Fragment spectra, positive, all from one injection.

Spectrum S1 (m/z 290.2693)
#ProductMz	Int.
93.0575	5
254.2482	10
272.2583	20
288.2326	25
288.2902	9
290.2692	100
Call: Tentative composition C16H36NO3+. A better scan would help confirm this. Observed at 7.9 min.

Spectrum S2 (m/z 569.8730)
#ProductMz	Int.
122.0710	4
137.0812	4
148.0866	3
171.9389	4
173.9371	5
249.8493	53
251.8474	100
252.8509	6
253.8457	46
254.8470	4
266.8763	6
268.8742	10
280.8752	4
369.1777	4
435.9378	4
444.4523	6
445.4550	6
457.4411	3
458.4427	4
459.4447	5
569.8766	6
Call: Likely inorganic or metal-containing ion. Observed at 7.9 min.

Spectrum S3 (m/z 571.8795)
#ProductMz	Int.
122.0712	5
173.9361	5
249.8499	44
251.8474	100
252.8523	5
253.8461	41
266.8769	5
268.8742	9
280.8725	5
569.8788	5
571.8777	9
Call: Likely inorganic or metal-containing ion. Observed at 8.0 min.

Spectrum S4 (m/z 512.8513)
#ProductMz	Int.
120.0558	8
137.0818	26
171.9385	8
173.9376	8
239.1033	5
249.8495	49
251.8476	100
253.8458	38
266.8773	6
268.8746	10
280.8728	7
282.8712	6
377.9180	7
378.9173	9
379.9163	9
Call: Likely inorganic or metal-containing ion. Observed at 8.2 min.

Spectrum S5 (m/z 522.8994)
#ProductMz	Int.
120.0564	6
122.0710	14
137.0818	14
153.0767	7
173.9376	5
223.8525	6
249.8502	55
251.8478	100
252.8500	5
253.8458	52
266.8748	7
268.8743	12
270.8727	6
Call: Likely inorganic or metal-containing ion. Observed at 8.4 min.

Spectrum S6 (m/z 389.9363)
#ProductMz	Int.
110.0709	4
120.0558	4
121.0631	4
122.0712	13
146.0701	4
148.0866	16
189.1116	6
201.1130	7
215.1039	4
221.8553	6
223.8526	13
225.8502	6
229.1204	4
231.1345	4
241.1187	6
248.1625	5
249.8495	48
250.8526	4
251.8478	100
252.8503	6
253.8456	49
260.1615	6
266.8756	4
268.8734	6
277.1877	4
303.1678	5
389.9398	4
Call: Tentative composition C11H12Br2N5O+. What was isolated is the M+2 isotope of that ion. Observed at 9.7 min.

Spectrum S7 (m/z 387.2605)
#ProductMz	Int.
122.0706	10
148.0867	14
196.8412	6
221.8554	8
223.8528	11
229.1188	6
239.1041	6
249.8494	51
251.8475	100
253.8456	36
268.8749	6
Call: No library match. Formula: undetermined. By mass alone: 148.0867 C8H10N3+, 122.0706 C6H8N3+. Observed at 10.0 min.

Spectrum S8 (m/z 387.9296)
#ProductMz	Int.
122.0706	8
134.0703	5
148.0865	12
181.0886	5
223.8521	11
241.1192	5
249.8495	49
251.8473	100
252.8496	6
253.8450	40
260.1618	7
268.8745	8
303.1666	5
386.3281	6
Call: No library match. Formula: undetermined. By mass alone: 148.0865 C8H10N3+, 122.0706 C6H8N3+. Observed at 10.1 min.

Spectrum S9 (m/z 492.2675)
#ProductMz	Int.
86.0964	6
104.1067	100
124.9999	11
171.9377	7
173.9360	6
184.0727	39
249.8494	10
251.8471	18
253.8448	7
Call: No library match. Formula: undetermined. By mass alone: 104.1067 C5H14NO+, 86.0964 C5H12N+. Observed at 10.9 min.

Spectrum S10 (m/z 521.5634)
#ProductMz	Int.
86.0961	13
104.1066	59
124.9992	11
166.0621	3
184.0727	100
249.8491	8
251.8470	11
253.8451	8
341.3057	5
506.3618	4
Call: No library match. Formula: undetermined. By mass alone: 104.1066 C5H14NO+, 86.0961 C5H12N+. Observed at 11.9 min.

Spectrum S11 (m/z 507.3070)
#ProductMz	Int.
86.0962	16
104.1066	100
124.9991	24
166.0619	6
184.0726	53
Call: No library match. Formula: undetermined. By mass alone: 104.1066 C5H14NO+, 86.0962 C5H12N+. Observed at 12.2 min.

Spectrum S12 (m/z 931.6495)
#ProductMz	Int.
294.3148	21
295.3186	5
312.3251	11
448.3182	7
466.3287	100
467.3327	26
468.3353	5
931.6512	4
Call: Tentative composition C46H97N2O12P2+. Observed at 12.4 min.
Annotated peaks: 931.6512 C46H97N2O12P2+ precursor | 312.3251 C20H42NO+ | 294.3148 C20H40N+

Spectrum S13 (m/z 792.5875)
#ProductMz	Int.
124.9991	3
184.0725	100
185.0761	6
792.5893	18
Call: Likely the lipid PC O-38:6 (C46H82NO7P, [M+H]+). Observed at 13.7 min.
Annotated peaks: 792.5893 C46H83NO7P+ precursor | 184.0725 C5H15NO4P+

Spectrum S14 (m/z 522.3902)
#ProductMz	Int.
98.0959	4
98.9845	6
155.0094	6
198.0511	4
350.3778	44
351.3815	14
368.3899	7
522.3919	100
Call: A weak lead: LPE O-22:1, C27H56NO6P, [M+H]+. A better scan would help confirm this. Observed at 15.0 min.
Annotated peaks: 522.3919 C27H57NO6P+ precursor | 368.3899 C24H50NO+ | 350.3778 C24H48N+ | 155.0094 C3H8O5P+ | 98.9845 H4O4P+ | 98.0959 C6H12N+

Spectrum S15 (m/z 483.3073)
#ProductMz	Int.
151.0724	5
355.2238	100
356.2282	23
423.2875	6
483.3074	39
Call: Likely formula C28H44O5 ([M+Na]+, ion C28H44NaO5+). Observed at 15.5 min.
Annotated peaks: 483.3074 C28H44NaO5+ precursor | 355.2238 C21H32NaO3+ | 151.0724 C7H12NaO2+

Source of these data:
Organism or sample type: Agelas (sponge)
Preparation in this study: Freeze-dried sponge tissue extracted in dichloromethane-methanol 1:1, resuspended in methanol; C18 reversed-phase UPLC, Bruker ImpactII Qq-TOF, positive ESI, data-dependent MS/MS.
Run details: material: frozen sponge tissue; method: C18 reversed phase, positive ESI, Bruker ImpactII Qq-TOF; setting: Solomon Islands; extract: dichloromethane-methanol (1:1)
Project: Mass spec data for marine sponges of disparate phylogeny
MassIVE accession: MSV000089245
